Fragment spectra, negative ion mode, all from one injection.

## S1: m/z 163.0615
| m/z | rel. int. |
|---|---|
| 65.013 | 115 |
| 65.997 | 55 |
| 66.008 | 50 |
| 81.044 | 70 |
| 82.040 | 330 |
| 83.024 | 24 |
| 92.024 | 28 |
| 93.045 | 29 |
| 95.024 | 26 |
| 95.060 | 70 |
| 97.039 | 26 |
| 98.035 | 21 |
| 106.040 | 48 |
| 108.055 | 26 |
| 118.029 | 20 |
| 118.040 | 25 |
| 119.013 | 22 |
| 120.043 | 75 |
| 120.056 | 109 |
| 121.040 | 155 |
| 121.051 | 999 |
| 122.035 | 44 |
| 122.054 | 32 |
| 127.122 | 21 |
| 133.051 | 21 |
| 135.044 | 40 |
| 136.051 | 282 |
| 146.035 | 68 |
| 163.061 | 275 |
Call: Losses from the precursor: HCN to 136.051, C2H2O to 121.051, HNCO to 120.056. Low-mass fragments fit 121.051 C4H9O4-. No confident formula. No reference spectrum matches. Retention 16.1 min. Energy setting: 35.

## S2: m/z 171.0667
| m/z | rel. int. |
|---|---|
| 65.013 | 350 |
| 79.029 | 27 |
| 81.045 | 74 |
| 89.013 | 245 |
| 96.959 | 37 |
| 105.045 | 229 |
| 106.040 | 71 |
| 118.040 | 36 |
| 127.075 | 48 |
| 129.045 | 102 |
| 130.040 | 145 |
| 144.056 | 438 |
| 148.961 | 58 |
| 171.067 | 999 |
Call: Ion formula probably C9H7N4-. This spectrum alone may not be enough to confirm it. Retention 16.1 min. Energy setting: 35.

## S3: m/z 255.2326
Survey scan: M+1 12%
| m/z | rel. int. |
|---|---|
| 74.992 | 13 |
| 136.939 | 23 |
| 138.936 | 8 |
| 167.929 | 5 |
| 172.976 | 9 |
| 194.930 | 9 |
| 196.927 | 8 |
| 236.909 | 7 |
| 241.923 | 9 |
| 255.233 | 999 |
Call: C16H31O2-; most likely C16H32O2 as [M-H]-. No structure assigned. Retention 16.1 min. Energy setting: 35.

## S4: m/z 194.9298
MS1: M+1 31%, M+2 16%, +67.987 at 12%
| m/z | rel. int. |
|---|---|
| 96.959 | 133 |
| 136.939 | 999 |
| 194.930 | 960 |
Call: Reads as inorganic or metal-containing ion. Retention 16.1 min. Energy setting: 35.

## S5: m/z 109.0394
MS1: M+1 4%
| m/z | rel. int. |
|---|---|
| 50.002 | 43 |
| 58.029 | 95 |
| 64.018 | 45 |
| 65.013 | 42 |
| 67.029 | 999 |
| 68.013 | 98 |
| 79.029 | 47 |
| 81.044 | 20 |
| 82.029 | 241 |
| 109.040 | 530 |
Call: Losses from the precursor: HCN to 82.029, C2H2O to 67.029. No confident formula. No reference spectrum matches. Retention 16.1 min. Energy setting: 35.

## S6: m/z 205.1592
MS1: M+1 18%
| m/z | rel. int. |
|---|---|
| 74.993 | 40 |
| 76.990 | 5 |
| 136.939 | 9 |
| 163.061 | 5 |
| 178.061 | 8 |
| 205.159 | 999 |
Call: Ion formula probably C14H21O-. This scan alone may not settle the call. Retention 16.2 min. Energy setting: 35.

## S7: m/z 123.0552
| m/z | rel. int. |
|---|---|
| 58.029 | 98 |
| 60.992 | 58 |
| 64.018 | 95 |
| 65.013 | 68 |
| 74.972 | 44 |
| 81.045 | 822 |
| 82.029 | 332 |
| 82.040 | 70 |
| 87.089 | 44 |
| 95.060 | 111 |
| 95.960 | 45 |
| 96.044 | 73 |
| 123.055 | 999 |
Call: Losses from the precursor: CO to 95.060, C2H2O to 81.045. No confident formula. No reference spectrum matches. Retention 16.2 min. Energy setting: 35.

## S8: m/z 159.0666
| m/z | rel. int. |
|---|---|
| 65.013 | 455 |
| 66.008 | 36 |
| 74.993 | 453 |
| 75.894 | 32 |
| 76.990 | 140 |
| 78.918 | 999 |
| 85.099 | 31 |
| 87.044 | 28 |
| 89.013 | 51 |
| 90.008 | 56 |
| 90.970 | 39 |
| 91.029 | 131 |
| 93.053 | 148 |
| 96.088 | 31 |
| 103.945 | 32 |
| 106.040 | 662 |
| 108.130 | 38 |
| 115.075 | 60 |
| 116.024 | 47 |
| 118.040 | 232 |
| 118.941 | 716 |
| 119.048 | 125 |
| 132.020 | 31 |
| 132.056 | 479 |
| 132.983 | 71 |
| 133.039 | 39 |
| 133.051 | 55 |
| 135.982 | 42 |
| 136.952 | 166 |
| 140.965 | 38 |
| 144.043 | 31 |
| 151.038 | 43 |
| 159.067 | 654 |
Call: Losses from the precursor: HCN to 132.056. Low-mass fragments fit 133.051 C5H9O4-. No confident formula. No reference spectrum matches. Retention 16.2 min. Energy setting: 35.

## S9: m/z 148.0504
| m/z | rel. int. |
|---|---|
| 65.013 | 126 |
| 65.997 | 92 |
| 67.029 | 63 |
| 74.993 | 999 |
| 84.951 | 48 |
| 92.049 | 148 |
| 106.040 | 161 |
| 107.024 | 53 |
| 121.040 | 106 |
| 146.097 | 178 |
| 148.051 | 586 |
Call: Losses from the precursor: HCN to 121.040, C2H2O to 106.040. No confident formula. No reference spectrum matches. Retention 16.2 min. Energy setting: 35.

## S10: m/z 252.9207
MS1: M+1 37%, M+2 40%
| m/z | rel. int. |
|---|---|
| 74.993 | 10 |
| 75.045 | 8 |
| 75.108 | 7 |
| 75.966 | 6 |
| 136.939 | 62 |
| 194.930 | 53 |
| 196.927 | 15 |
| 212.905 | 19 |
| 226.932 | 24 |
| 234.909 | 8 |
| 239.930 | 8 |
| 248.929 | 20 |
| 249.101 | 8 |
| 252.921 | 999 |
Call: Reads as inorganic or metal-containing ion. Retention 16.2 min. Energy setting: 35.

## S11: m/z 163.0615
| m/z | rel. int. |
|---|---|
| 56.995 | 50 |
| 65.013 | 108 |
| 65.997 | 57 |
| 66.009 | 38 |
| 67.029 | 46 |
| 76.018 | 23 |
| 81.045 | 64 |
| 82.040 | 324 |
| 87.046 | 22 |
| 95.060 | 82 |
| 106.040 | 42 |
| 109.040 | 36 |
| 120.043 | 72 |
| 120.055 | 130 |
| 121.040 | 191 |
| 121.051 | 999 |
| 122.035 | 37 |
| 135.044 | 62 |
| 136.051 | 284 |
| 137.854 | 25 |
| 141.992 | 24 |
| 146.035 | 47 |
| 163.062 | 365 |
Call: Losses from the precursor: HCN to 136.051, C2H2O to 121.051, HNCO to 120.055. No confident formula. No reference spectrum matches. Retention 16.2 min. Energy setting: 35.

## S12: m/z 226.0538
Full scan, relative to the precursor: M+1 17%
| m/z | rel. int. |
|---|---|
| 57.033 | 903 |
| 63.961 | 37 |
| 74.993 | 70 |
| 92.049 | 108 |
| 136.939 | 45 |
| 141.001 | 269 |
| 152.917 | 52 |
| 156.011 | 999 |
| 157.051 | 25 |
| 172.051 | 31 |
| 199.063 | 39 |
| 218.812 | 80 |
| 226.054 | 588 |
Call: Ion formula probably C10H12NO3S-. This spectrum alone may not be enough to confirm it. Retention 16.2 min. Energy setting: 35.

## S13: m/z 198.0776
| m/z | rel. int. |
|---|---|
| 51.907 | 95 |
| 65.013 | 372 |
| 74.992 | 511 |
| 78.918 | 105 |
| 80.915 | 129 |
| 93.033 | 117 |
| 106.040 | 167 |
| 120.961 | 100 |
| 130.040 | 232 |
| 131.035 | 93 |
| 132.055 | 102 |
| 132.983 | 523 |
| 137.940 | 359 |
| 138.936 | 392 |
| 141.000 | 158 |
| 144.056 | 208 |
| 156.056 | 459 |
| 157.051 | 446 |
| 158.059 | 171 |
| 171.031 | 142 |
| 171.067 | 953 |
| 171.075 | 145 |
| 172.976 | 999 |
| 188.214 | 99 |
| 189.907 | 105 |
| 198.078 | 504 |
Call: Ion formula probably C10H8N5-. This scan alone may not settle the call. Retention 16.2 min. Energy setting: 35.

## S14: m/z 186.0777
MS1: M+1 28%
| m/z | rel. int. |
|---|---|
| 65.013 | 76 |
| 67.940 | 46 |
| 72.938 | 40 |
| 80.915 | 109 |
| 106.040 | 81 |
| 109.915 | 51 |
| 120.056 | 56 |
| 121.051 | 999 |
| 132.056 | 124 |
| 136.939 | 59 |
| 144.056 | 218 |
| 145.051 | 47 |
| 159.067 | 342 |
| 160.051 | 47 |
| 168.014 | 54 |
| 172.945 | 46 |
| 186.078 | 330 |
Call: Losses from the precursor: HCN to 159.067. Low-mass fragments fit 159.067 C7H11O4-. No confident formula. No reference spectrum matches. Retention 16.3 min. Energy setting: 35.

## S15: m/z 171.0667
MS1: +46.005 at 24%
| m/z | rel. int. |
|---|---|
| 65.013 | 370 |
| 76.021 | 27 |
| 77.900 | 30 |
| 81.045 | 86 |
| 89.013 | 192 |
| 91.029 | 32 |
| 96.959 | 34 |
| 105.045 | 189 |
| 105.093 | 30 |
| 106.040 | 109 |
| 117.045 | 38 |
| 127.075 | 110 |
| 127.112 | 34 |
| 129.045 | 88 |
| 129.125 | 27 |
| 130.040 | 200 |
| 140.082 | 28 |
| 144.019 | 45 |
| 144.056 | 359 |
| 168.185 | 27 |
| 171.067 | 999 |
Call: Ion formula probably C9H7N4-. This spectrum alone may not be enough to confirm it. Retention 16.3 min. Energy setting: 35.

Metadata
Instrument: Q Exactive
Study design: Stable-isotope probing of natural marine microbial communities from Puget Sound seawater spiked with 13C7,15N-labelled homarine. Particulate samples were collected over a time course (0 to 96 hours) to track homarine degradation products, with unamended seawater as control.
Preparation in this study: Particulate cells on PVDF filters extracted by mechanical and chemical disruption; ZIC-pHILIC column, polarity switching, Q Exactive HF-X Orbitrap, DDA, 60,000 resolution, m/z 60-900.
Dose: 90 nM
Latitude and longitude as deposited: 48.15 N, 123.01 W
Setting: Puget Sound seawater, 8 m depth, summer
Time: 6 hours
Method: HILIC negative mode DDA
Material: marine particulate matter on filter
Treatment: 13C7,15N-labelled homarine
Project: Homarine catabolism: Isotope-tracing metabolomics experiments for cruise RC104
